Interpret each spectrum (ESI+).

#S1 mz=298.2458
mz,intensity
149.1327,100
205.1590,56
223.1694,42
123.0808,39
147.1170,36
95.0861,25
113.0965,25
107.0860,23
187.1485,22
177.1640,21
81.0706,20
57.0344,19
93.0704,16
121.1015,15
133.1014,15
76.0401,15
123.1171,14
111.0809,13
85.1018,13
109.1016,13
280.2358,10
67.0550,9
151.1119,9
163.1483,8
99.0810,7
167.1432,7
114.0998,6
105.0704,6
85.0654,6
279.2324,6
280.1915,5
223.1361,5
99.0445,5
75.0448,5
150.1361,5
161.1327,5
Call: The ion is C18H33O3+. What was isolated is the M+1 isotope of that ion. Observed at 13.5 min.

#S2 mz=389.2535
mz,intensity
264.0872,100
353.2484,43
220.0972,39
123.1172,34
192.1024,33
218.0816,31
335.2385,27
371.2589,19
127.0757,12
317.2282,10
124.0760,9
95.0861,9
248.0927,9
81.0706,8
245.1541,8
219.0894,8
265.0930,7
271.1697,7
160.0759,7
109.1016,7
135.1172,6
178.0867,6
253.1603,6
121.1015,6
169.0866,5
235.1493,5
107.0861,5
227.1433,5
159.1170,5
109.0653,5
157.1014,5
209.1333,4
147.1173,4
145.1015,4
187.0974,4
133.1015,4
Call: By mass alone: 135.1172 C10H15+, 123.1172 C9H15+, 121.1015 C9H13+, 109.1016 C8H13+, 95.0861 C7H11+, 81.0706 C6H9+. Observed at 13.5 min.

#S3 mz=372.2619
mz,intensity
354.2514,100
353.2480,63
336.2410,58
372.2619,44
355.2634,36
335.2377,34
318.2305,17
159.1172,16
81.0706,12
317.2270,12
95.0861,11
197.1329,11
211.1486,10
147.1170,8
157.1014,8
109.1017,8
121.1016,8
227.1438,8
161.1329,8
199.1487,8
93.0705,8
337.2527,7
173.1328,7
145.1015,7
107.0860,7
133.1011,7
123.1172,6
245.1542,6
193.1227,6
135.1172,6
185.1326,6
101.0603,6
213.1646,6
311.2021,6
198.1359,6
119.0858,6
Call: The ion is C24H35O3+. What was isolated is the M+1 isotope of that ion. Observed at 13.6 min.

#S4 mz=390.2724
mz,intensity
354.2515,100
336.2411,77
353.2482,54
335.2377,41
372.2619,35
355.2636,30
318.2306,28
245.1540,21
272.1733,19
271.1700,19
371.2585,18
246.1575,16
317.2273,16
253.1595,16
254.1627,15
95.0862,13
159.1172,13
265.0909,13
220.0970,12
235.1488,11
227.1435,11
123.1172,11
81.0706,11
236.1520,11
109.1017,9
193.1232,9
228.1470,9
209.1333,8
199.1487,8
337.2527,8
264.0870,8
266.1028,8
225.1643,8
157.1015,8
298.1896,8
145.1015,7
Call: The ion is C24H37O4+. What was isolated is the M+1 isotope of that ion. Observed at 13.5 min.

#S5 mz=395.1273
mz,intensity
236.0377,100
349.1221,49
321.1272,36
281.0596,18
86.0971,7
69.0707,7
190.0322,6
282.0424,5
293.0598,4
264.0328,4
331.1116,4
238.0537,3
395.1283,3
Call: Likely formula C18H22N2O6S ([M+H]+, ion C18H23N2O6S+). Likely class: Carboxylic acids and derivatives. Observed at 13.6 min.
Assigned peaks: 69.0707: C5H9+; 86.0971: C5H12N+; 190.0322: C10H8NOS+; 236.0377: C11H10NO3S+ loss of C7H13NO3; 264.0328: C12H10NO4S+ loss of C6H13NO2; 281.0596: C12H13N2O4S+ loss of C6H10O2; 293.0598: C13H13N2O4S+ loss of C5H10O2; 321.1272: C16H21N2O3S+ loss of C2H2O3; 331.1116: C17H19N2O3S+ loss of CH2O2 + H2O; 349.1221: C17H21N2O4S+ loss of CH2O2; 395.1283: C18H23N2O6S+ (precursor)

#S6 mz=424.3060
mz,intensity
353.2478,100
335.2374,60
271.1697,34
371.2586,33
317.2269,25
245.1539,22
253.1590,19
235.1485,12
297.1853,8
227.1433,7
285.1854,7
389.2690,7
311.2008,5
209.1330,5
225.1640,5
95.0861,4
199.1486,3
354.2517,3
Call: [M+NH4]+ of C24H38O5; best candidate, uncertain: 7-Ketodeoxycholic acid, CC(CCC(=O)O)C1CCC2C3C(=O)CC4CC(O)CCC4(C)C3CC(O)C12C. Likely class: Steroids and steroid derivatives. Observed at 13.6 min.
Chance of each structure for C24H38O5 [M+NH4]+: 7-Ketodeoxycholic acid, CC(CCC(=O)O)C1CCC2C3C(=O)CC4CC(O)CCC4(C)C3CC(O)C12C (0.67); something else (0.33)
Assigned peaks: 209.1330: C16H17+; 225.1640: C17H21+ loss of C7H21NO5; 227.1433: C16H19O+ loss of C8H23NO4; 311.2008: C21H27O2+ loss of C3H15NO3; 335.2374: C24H31O+ loss of H11NO4; 353.2478: C24H33O2+ loss of H9NO3; 371.2586: C24H35O3+ loss of 2 H2O + NH3; 389.2690: C24H37O4+ loss of H2O + NH3

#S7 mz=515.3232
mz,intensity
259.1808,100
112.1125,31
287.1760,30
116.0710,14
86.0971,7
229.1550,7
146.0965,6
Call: Likely formula C28H42N4O5 ([M+H]+, ion C28H43N4O5+). Observed at 13.7 min.
Assigned peaks: 86.0971: C5H12N+; 112.1125: C7H14N+; 116.0710: C5H10NO2+; 146.0965: C10H12N+; 229.1550: C11H21N2O3+; 259.1808: C16H23N2O+; 287.1760: C17H23N2O2+

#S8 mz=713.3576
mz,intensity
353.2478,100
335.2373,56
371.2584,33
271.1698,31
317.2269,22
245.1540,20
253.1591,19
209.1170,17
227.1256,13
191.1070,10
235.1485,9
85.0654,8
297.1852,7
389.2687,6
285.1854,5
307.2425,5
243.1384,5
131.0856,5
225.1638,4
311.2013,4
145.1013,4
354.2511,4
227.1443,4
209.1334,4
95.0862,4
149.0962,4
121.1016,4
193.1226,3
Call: By mass alone: 85.0654 C5H9O+. Candidate ion formulas, none certain: C32H57O17+ (95% of fragment height). Observed at 13.6 min.

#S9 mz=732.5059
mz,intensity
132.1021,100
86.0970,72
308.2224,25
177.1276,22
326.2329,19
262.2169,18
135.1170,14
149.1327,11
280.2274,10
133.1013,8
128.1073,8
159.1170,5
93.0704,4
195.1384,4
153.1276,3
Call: Candidate ion formulas, none certain: C42H70NO9+ (100% of fragment height). If right, neutral C42H69NO9, [M+H]+. Under C42H70NO9+: peaks explained: 326.2329 C18H32NO4+, 308.2224 C18H30NO3+, 280.2274 C17H30NO2+, 262.2169 C17H28NO+, 195.1384 C12H19O2+, 177.1276 C12H17O+, 159.1170 C12H15+, 149.1327 C11H17+, 135.1170 C10H15+, 133.1013 C10H13+, 132.1021 C6H14NO2+, 128.1073 C7H14NO+, 93.0704 C7H9+, 86.0970 C5H12N+. Observed at 13.6 min.

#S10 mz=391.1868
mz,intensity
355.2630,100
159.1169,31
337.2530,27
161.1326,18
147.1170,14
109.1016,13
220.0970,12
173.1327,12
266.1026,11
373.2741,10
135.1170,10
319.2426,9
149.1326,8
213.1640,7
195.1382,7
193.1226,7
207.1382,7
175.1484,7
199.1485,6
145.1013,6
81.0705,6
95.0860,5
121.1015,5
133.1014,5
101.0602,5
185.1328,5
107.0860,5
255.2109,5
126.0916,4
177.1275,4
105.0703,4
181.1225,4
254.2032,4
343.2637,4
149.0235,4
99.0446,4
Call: By mass alone: 173.1327 C13H17+, 161.1326 C12H17+, 159.1169 C12H15+, 149.1326 C11H17+, 147.1170 C11H15+, 145.1013 C11H13+, 135.1170 C10H15+, 133.1014 C10H13+, 121.1015 C9H13+, 109.1016 C8H13+, 101.0602 C5H9O2+, 95.0860 C7H11+, 81.0705 C6H9+. Observed at 13.5 min.

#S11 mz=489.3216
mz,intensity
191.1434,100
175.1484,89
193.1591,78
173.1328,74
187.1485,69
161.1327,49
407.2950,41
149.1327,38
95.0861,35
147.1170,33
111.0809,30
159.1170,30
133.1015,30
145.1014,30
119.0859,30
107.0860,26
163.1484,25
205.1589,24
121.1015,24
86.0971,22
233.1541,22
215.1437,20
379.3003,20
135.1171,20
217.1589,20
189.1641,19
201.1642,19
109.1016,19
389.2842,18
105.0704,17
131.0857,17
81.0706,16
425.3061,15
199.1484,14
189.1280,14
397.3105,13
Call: Neutral losses: CH2O2 + H2O to 425.3061. By mass alone: 173.1328 C13H17+, 163.1484 C12H19+, 161.1327 C12H17+, 159.1170 C12H15+, 149.1327 C11H17+, 147.1170 C11H15+, 145.1014 C11H13+, 135.1171 C10H15+, 133.1015 C10H13+, 131.0857 C10H11+, 121.1015 C9H13+, 119.0859 C9H11+, 109.1016 C8H13+, 107.0860 C8H11+, 105.0704 C8H9+, 95.0861 C7H11+, 86.0971 C5H12N+, 81.0706 C6H9+. Observed at 13.7 min.

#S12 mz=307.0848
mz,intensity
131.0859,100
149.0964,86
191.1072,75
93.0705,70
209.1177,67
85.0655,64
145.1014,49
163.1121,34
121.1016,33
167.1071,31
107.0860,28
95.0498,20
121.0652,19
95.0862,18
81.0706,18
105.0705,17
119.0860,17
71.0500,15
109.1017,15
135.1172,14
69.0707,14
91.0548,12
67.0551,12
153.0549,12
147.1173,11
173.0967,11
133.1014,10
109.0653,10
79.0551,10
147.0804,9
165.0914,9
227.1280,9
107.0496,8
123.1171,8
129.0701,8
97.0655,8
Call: Tentative composition C12H19O7S+. Observed at 13.6 min.
Chance of each structure for C12H18O7S [M+H]+: Sulfo jasmonate, O=C(O)CC1CCC(=O)C1CC=CCCOS(=O)(=O)O (0.24); CC(C=CCC1C(=O)CCC1CC(=O)O)OS(=O)(=O)O (0.06); something else (0.70)
Assigned peaks: 67.0551: C5H7+; 69.0707: C5H9+; 71.0500: C4H7O+; 79.0551: C6H7+; 81.0706: C6H9+; 85.0655: C5H9O+; 91.0548: C7H7+; 93.0705: C7H9+; 95.0498: C6H7O+; 95.0862: C7H11+; 97.0655: C6H9O+; 105.0705: C8H9+; 107.0496: C7H7O+; 107.0860: C8H11+ loss of C4H8O7S; 109.0653: C7H9O+ loss of C5H10O6S; 109.1017: C8H13+ loss of C4H6O7S; 119.0860: C9H11+ loss of C3H8O7S; 121.0652: C8H9O+ loss of C4H10O6S; 121.1016: C9H13+ loss of C3H6O7S; 123.1171: C9H15+ loss of C3H4O7S; 129.0701: C10H9+ loss of C2H10O7S; 131.0859: C10H11+ loss of C2H8O7S; 133.1014: C10H13+ loss of C2H6O7S; 135.1172: C10H15+ loss of C2H4O7S; 145.1014: C11H13+ loss of CH6O7S; 147.0804: C10H11O+ loss of C2H8O6S; 147.1173: C11H15+ loss of CH4O7S; 149.0964: C10H13O+ loss of C2H6O6S; 153.0549: C8H9O3+ loss of C4H10O4S; 163.1121: C11H15O+ loss of CH4O6S; 165.0914: C10H13O2+ loss of C2H6O5S; 167.1071: C10H15O2+ loss of C2H4O5S; 209.1177: C12H17O3+ loss of H2O4S; 227.1280: C12H19O4+ loss of SO3

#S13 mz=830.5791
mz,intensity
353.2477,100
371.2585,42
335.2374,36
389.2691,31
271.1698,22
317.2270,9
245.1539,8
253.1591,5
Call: [2M+NH4]+ of C24H38O5; best candidate, uncertain: 7-Ketodeoxycholic acid, CC(CCC(=O)O)C1CCC2C3C(=O)CC4CC(O)CCC4(C)C3CC(O)C12C. Likely class: Steroids and steroid derivatives. Another ion of the same compound would help confirm this. Observed at 13.6 min.
Assigned peaks: 245.1539: C16H21O2+; 253.1591: C18H21O+; 271.1698: C18H23O2+; 317.2270: C24H29+; 335.2374: C24H31O+; 353.2477: C24H33O2+; 371.2585: C24H35O3+; 389.2691: C24H37O4+

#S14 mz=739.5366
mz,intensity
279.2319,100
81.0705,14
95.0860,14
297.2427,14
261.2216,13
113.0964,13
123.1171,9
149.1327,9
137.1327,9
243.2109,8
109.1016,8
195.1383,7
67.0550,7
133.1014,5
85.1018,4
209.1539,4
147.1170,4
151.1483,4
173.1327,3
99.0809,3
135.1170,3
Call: Candidate ion formulas, none certain: C42H75O10+ (100% of fragment height); C41H76N2O7P+ (100% of fragment height). If right, neutral C42H74O10, [M+H]+. Under C42H75O10+: fragments: 297.2427 C18H33O3+, 279.2319 C18H31O2+, 261.2216 C18H29O+, 243.2109 C18H27+, 195.1383 C12H19O2+, 149.1327 C11H17+, 137.1327 C10H17+, 133.1014 C10H13+, 123.1171 C9H15+, 113.0964 C7H13O+, 109.1016 C8H13+, 95.0860 C7H11+, 85.1018 C6H13+, 81.0705 C6H9+, 67.0550 C5H7+. Observed at 13.5 min.

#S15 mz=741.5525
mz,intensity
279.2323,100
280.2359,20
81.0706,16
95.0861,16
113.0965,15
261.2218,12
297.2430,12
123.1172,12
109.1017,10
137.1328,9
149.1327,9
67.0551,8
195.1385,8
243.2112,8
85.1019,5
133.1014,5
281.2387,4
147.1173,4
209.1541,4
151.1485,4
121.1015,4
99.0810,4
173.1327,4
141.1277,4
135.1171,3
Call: Tentative composition C42H77O10+. Observed at 13.5 min.
Assigned peaks: 67.0551: C5H7+; 81.0706: C6H9+; 85.1019: C6H13+; 95.0861: C7H11+; 109.1017: C8H13+; 113.0965: C7H13O+; 123.1172: C9H15+; 133.1014: C10H13+; 137.1328: C10H17+; 147.1173: C11H15+; 149.1327: C11H17+; 195.1385: C12H19O2+; 243.2112: C18H27+; 261.2218: C18H29O+; 279.2323: C18H31O2+; 297.2430: C18H33O3+

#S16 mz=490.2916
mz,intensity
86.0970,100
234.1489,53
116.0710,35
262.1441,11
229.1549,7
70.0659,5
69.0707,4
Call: Tentative composition C26H40N3O6+. Likely class: Carboxylic acids and derivatives. Observed at 13.6 min.
Assigned peaks: 70.0659: C4H8N+; 86.0970: C5H12N+; 116.0710: C5H10NO2+; 229.1549: C11H21N2O3+; 234.1489: C14H20NO2+; 262.1441: C15H20NO3+

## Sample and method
Source given for the study: C57BL/6
Acquired on: Q-Exactive
Study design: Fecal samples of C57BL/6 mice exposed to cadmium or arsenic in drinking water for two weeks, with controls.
Method: nanoLC Q-Exactive positive DDA
Data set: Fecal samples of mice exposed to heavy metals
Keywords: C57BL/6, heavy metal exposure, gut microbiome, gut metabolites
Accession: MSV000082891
